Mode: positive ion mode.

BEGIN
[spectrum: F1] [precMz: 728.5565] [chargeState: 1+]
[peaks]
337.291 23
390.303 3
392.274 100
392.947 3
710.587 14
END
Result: Tentative composition C41H79NO7P+. Elutes at 22.0 min.

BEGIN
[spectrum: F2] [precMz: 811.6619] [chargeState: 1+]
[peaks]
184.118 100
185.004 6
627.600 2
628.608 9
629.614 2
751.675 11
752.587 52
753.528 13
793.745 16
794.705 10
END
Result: Tentative composition C47H92N2O6P+. This scan alone may not settle the call. Some main peaks are unassigned, so the spectrum may be mixed. Elutes at 22.0 min.

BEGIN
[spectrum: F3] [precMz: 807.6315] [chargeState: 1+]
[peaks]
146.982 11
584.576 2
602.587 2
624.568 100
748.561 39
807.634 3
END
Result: A weak lead: SM 40:2;O2, C45H89N2O6P, [M+Na]+. Elutes at 22.2 min.
Fragment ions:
  m/z 807.634 precursor
  m/z 748.561 C42H80NNaO6P+ loss of C3H9N
  m/z 146.982 C2H5NaO4P+

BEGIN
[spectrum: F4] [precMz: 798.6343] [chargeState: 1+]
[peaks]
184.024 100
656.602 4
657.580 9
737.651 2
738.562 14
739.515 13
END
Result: Tentative composition C46H89NO7P+. This scan alone may not settle the call. Elutes at 22.4 min.

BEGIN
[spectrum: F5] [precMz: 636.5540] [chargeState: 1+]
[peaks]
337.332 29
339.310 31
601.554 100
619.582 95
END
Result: Tentative composition C39H74NO5+. This scan alone may not settle the call. Some main peaks are unassigned, so the spectrum may be mixed. Elutes at 22.4 min.

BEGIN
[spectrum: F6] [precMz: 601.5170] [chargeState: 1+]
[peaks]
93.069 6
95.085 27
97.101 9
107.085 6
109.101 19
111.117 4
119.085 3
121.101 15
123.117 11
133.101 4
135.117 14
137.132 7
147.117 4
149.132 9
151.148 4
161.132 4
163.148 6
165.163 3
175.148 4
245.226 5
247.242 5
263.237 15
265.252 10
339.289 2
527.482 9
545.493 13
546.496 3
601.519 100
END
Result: Tentative composition C39H69O4+. Elutes at 22.4 min.
Fragment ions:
  m/z 601.519 precursor
  m/z 545.493 C36H65O3+ loss of C3H4O
  m/z 527.482 C36H63O2+ loss of C3H6O2
  m/z 339.289 C21H39O3+
  m/z 265.252 C18H33O+
  m/z 263.237 C18H31O+
  m/z 247.242 C18H31+
  m/z 245.226 C18H29+
  m/z 175.148 C13H19+
  m/z 165.163 C12H21+
  m/z 163.148 C12H19+
  m/z 161.132 C12H17+
  m/z 151.148 C11H19+
  m/z 149.132 C11H17+
  m/z 147.117 C11H15+
  m/z 137.132 C10H17+
  m/z 135.117 C10H15+
  m/z 133.101 C10H13+
  m/z 123.117 C9H15+
  m/z 121.101 C9H13+
  m/z 119.085 C9H11+
  m/z 111.117 C8H15+
  m/z 109.101 C8H13+
  m/z 107.085 C8H11+
  m/z 97.101 C7H13+
  m/z 95.085 C7H11+
  m/z 93.069 C7H9+

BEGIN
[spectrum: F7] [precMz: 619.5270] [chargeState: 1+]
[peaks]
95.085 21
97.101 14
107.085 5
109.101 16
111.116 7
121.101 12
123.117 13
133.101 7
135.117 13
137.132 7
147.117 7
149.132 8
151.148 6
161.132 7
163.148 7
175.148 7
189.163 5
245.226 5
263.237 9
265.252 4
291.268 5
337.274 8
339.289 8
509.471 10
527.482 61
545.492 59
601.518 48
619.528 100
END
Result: Likely formula C39H70O5 ([M+H]+, ion C39H71O5+). Elutes at 22.4 min.
Fragment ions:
  m/z 619.528 precursor
  m/z 601.518 C39H69O4+ loss of H2O
  m/z 545.492 C36H65O3+ loss of C3H6O2
  m/z 527.482 C36H63O2+ loss of C3H8O3
  m/z 509.471 C36H61O+ loss of C3H10O4
  m/z 339.289 C21H39O3+
  m/z 337.274 C21H37O3+
  m/z 291.268 C20H35O+
  m/z 265.252 C18H33O+
  m/z 263.237 C18H31O+
  m/z 245.226 C18H29+
  m/z 189.163 C14H21+
  m/z 175.148 C13H19+
  m/z 163.148 C12H19+
  m/z 161.132 C12H17+
  m/z 151.148 C11H19+
  m/z 149.132 C11H17+
  m/z 147.117 C11H15+
  m/z 137.132 C10H17+
  m/z 135.117 C10H15+
  m/z 133.101 C10H13+
  m/z 123.117 C9H15+
  m/z 121.101 C9H13+
  m/z 111.116 C8H15+
  m/z 109.101 C8H13+
  m/z 107.085 C8H11+
  m/z 97.101 C7H13+
  m/z 95.085 C7H11+

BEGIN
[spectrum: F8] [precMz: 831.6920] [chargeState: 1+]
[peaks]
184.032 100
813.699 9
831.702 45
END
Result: Tentative composition C47H96N2O7P+. This scan alone may not settle the call. Elutes at 22.5 min.

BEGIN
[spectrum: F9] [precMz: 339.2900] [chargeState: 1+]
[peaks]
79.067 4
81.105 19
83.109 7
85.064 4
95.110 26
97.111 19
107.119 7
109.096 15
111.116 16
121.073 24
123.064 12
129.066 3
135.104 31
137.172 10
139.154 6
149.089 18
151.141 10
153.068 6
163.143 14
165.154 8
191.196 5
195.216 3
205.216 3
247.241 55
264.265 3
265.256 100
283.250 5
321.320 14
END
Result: Tentative composition C21H39O3+. This scan alone may not settle the call. Some main peaks are unassigned, so the spectrum may be mixed. Elutes at 22.5 min.

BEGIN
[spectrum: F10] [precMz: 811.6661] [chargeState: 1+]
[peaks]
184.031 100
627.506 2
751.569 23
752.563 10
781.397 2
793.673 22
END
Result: Tentative composition C47H92N2O6P+. This scan alone may not settle the call. Elutes at 22.5 min.

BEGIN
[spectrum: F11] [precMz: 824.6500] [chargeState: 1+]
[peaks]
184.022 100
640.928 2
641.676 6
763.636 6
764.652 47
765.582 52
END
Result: Tentative composition C48H91NO7P+. This scan alone may not settle the call. Some main peaks are unassigned, so the spectrum may be mixed. Elutes at 22.6 min.

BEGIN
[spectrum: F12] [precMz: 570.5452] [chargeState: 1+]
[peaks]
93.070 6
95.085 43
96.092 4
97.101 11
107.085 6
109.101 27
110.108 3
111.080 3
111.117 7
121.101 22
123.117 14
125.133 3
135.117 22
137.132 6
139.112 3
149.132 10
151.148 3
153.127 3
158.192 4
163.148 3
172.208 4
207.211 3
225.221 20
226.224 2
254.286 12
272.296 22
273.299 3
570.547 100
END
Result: Tentative composition C35H72NO4+. This scan alone may not settle the call. Elutes at 22.6 min.
Fragment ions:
  m/z 570.547 precursor
  m/z 225.221 C15H29O+
  m/z 207.211 C15H27+
  m/z 163.148 C12H19+
  m/z 153.127 C10H17O+
  m/z 151.148 C11H19+
  m/z 149.132 C11H17+
  m/z 139.112 C9H15O+
  m/z 137.132 C10H17+
  m/z 135.117 C10H15+
  m/z 125.133 C9H17+
  m/z 123.117 C9H15+
  m/z 121.101 C9H13+
  m/z 111.117 C8H15+
  m/z 111.080 C7H11O+
  m/z 109.101 C8H13+
  m/z 107.085 C8H11+
  m/z 97.101 C7H13+
  m/z 95.085 C7H11+
  m/z 93.070 C7H9+

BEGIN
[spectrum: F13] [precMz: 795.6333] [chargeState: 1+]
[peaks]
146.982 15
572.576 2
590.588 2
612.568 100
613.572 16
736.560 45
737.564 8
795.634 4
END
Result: Likely formula C44H89N2O6P ([M+Na]+, ion C44H89N2NaO6P+). Class: Sphingolipids. Elutes at 22.6 min.
Fragment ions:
  m/z 795.634 precursor
  m/z 736.560 C41H80NNaO6P+ loss of C3H9N
  m/z 146.982 C2H5NaO4P+

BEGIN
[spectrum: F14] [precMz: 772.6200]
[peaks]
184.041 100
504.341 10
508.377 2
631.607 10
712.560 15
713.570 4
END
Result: Tentative composition C44H87NO7P+. This scan alone may not settle the call. Some main peaks are unassigned, so the spectrum may be mixed. Elutes at 22.7 min.

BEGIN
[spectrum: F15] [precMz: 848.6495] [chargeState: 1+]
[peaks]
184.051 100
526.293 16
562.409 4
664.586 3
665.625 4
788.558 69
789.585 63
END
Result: Tentative composition C50H91NO7P+. This scan alone may not settle the call. Elutes at 22.7 min.

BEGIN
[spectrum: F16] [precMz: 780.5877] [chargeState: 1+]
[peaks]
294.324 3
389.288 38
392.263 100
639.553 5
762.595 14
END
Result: Tentative composition C45H83NO7P+. Elutes at 22.7 min.

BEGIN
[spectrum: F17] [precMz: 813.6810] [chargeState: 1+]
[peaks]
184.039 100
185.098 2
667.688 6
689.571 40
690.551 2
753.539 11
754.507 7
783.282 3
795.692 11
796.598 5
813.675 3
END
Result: Tentative composition C47H94N2O6P+. Elutes at 22.8 min.
Fragment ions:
  m/z 813.675 precursor
  m/z 184.039 C11H6NO2+

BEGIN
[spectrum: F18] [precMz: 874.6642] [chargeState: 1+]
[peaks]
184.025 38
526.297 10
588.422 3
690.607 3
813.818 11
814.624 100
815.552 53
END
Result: Tentative composition C52H93NO7P+. This scan alone may not settle the call. Elutes at 22.8 min.

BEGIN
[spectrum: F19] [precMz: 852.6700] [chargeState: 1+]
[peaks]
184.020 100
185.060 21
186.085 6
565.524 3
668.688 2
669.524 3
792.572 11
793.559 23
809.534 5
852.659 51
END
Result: Tentative composition C50H93NO7P+. What was isolated is the M+2 isotope of that ion. Elutes at 22.8 min.

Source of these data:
Mass spectrometer: LTQ Velos ETD
Run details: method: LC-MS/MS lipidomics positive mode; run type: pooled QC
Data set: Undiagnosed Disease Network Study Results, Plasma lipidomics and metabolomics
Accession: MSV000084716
